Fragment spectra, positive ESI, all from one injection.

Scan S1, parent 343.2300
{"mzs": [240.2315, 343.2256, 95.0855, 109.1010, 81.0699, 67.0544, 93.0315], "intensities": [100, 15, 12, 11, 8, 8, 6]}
Small ions: 109.1010 C8H13+, 95.0855 C7H11+, 81.0699 C6H9+, 67.0544 C5H7+. Formula: undetermined. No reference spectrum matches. Retention time: 293 s.

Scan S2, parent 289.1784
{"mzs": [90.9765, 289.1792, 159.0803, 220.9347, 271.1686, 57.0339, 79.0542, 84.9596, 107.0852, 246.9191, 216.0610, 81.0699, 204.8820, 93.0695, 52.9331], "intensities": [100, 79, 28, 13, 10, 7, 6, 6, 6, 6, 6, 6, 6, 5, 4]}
Ion formula C18H25O3+; adduct and structure open. A better scan would help confirm this. Retention time: 294 s.

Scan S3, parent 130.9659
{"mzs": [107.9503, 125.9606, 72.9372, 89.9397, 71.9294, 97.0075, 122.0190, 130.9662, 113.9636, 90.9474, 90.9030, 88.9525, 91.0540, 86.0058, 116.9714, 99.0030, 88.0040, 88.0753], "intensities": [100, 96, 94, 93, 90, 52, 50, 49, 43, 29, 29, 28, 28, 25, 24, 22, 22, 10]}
Reads as iron adduct ion (FeC2H5NO2+). Retention time: 294 s.

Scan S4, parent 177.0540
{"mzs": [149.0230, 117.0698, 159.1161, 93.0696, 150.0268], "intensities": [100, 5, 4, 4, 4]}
[M+H-H2O]+ of C10H10O4; best candidate, uncertain: Monoethyl phthalate, CCOC(=O)c1ccccc1C(=O)O. Retention time: 299 s.
Assigned peaks: 149.0230: C8H5O3+ loss of C2H4; 93.0696: C7H9+ loss of C3O3
Chance of each structure for C10H10O4 [M+H-H2O]+: Monoethyl phthalate, CCOC(=O)c1ccccc1C(=O)O (62%); other (38%)

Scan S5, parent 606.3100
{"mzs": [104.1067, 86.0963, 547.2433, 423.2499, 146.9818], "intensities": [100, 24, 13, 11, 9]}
Small ions: 104.1067 C5H14NO+, 86.0963 C5H12N+. Commonly read as 104.1067 (choline), though other structures fit. Formula: undetermined. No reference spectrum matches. Retention time: 300 s.

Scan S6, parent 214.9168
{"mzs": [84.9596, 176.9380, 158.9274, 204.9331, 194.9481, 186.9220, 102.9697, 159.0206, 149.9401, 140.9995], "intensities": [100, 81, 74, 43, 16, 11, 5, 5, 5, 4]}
Reads as inorganic or metal-containing ion. Retention time: 300 s.

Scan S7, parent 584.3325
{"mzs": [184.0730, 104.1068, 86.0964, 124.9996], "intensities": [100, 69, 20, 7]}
A weak lead: LPC 22:6;O, C30H50NO8P, [M+H]+. Retention time: 303 s.
Assigned peaks: 184.0730: C5H15NO4P+; 124.9996: C2H6O4P+; 104.1068: C5H14NO+; 86.0964: C5H12N+

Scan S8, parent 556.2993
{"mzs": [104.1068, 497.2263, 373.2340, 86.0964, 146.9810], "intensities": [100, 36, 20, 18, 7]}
Likely formula C26H48NO8P ([M+Na]+, ion C26H48NNaO8P+). Retention time: 303 s.
Assigned peaks: 497.2263: C23H39NaO8P+ loss of C3H9N; 146.9810: C2H5NaO4P+; 104.1068: C5H14NO+; 86.0964: C5H12N+
Chance of each structure for C26H48NO8P [M+Na]+: CCCCCc1oc(CCCCCCC(=O)OCC(O)COP(=O)([O-])OCC[N+](C)(C)C)c(C)c1C (in silico) (12%); CCCCCc1oc(CCCCCCC(=O)OC(CO)COP(=O)([O-])OCC[N+](C)(C)C)c(C)c1C (in silico) (5%); other (83%)

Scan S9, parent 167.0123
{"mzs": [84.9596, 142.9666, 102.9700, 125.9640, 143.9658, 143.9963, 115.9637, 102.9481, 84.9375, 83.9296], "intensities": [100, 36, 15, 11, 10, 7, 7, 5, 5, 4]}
Reads as inorganic or metal-containing ion. Retention time: 304 s.

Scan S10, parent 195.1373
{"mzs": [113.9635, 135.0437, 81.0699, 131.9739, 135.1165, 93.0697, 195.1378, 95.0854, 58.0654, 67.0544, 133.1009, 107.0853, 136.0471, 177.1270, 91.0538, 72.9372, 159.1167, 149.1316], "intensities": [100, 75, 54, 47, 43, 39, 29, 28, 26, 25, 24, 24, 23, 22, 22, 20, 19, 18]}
Ion formula C12H19O2+; adduct and structure open. Retention time: 306 s.
Assigned peaks: 195.1378: precursor; 177.1270: C12H17O+ loss of H2O; 159.1167: C12H15+ loss of 2 H2O; 149.1316: C11H17+ loss of CH2O2; 135.1165: C10H15+ loss of C2H4O2; 133.1009: C10H13+ loss of C2H6O2; 107.0853: C8H11+ loss of C4H8O2; 95.0854: C7H11+; 93.0697: C7H9+; 91.0538: C7H7+; 81.0699: C6H9+; 67.0544: C5H7+

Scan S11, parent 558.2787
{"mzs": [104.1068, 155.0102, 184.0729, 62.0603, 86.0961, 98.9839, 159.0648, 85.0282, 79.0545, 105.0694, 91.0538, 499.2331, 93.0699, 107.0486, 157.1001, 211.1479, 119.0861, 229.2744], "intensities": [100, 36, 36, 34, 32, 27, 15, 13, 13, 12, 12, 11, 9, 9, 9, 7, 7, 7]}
Small ions: 105.0694 C8H9+, 104.1068 C5H14NO+, 93.0699 C7H9+, 91.0538 C7H7+, 86.0961 C5H12N+, 85.0282 C4H5O2+, 79.0545 C6H7+, 62.0603 C2H8NO+. Commonly read as 104.1068 (choline), though other structures fit. Tentative formulas, best first: C27H45NO9P+ (score 0.15, explains 93%). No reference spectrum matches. Retention time: 307 s.

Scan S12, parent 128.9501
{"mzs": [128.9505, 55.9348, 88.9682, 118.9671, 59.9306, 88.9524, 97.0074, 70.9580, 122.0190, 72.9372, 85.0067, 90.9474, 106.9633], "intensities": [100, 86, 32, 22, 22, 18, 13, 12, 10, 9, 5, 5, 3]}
Reads as inorganic or metal-containing ion. Retention time: 308 s.

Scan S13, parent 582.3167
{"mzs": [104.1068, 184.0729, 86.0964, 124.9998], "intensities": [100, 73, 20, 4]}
Ion formula probably C30H49NO8P+. Class: Glycerophospholipids. Retention time: 309 s.
Assigned peaks: 184.0729: C5H15NO4P+; 124.9998: C2H6O4P+; 104.1068: C5H14NO+; 86.0964: C5H12N+

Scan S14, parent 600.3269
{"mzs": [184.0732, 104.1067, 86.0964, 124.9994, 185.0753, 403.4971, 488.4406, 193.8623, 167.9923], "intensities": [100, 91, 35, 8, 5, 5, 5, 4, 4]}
Likely formula C30H50NO9P ([M+H]+, ion C30H51NO9P+). Retention time: 309 s.
Assigned peaks: 184.0732: C5H15NO4P+; 124.9994: C2H6O4P+; 104.1067: C5H14NO+; 86.0964: C5H12N+

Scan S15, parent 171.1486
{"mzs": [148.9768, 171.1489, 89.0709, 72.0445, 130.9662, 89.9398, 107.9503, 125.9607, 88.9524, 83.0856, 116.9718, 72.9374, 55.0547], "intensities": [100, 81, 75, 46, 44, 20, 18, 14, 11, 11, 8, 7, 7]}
Ion formula probably C9H19N2O+. Retention time: 312 s.

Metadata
Source: Mus musculus
MS platform: Q Exactive
Preparation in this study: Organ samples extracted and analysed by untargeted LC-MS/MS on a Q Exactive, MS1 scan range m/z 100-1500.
Sample metadata: sex: female
Study: ABX 3D Mouse Plates 22-28
Tags: 3DMouse
Accession: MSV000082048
